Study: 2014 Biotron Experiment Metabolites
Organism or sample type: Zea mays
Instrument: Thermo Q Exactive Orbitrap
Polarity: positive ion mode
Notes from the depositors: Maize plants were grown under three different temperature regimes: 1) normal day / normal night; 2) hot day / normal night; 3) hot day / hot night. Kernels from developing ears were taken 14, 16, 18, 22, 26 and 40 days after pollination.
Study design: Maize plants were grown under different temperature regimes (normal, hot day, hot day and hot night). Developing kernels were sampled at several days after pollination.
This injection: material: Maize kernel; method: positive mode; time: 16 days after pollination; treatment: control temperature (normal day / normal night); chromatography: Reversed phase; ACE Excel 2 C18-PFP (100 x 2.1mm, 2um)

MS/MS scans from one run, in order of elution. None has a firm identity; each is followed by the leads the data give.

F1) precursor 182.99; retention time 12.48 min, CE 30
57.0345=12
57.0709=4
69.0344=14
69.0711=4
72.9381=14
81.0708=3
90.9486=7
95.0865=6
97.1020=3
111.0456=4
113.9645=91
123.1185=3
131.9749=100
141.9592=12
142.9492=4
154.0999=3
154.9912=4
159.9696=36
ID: No confident formula. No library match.

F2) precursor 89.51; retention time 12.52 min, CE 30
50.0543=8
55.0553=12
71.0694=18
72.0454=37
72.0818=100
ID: No confident formula. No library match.

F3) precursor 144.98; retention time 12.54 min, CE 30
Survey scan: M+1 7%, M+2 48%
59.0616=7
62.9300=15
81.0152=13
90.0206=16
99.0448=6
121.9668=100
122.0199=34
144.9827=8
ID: No confident formula. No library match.

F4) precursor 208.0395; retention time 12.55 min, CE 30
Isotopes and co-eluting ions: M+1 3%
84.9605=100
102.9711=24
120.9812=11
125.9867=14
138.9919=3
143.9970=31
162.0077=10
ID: Likely calcium adduct ion: CaC7H10N3O2+.

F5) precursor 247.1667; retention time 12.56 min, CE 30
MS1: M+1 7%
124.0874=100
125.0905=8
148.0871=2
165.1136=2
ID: Possibly a dimer of the ion at 124.0874. By mass alone: 124.0874 C6H10N3+. No confident formula. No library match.

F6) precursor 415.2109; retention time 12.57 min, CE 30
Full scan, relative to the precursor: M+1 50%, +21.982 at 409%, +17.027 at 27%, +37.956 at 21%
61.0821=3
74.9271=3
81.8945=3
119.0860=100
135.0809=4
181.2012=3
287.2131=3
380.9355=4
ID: By mass alone: 119.0860 C9H11+. No confident formula. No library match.

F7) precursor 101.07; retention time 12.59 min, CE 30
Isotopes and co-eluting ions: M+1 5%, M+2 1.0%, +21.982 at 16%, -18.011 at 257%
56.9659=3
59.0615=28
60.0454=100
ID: By mass alone: 60.0454 C2H6NO+, 59.0615 C2H7N2+. No confident formula. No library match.

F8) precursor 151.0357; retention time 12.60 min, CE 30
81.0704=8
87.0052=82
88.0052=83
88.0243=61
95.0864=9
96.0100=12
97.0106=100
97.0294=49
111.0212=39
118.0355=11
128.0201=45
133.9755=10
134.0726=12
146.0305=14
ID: Likely magnesium adduct ion: MgC5H7N2O2+. The spectrum may be mixed.

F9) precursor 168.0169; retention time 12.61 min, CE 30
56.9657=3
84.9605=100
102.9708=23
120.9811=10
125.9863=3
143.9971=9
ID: Likely inorganic or metal-containing ion.

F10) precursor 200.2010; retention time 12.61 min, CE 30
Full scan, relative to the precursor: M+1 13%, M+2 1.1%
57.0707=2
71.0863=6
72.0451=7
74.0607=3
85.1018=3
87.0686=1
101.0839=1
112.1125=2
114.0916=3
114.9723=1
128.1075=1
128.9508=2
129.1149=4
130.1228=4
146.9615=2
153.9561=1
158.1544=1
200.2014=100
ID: By mass alone: 112.1125 C7H14N+, 85.1018 C6H13+, 74.0607 C3H8NO+, 72.0451 C3H6NO+, 71.0863 C5H11+, 57.0707 C4H9+. No confident formula. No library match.

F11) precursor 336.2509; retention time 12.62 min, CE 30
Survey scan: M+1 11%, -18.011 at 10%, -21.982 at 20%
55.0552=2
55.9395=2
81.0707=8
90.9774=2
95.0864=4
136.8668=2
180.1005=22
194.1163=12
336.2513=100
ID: By mass alone: 95.0864 C7H11+, 81.0707 C6H9+, 55.0552 C4H7+. No confident formula. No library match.

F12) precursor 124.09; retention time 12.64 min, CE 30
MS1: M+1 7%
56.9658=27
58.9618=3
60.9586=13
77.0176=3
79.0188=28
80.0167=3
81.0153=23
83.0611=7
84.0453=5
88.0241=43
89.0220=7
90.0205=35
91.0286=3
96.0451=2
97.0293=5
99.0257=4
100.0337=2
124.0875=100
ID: No confident formula. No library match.

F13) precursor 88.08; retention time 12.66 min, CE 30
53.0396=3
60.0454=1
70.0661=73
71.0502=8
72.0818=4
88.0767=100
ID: No confident formula. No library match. The spectrum may be mixed.

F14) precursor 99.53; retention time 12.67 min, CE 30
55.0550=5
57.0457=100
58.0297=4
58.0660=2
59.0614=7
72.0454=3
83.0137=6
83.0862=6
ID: No confident formula. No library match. The spectrum may be mixed.

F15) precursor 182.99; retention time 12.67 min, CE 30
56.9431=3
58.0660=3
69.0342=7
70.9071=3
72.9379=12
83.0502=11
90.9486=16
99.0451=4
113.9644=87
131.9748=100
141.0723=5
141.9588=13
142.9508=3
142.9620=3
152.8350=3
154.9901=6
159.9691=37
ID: No confident formula. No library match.
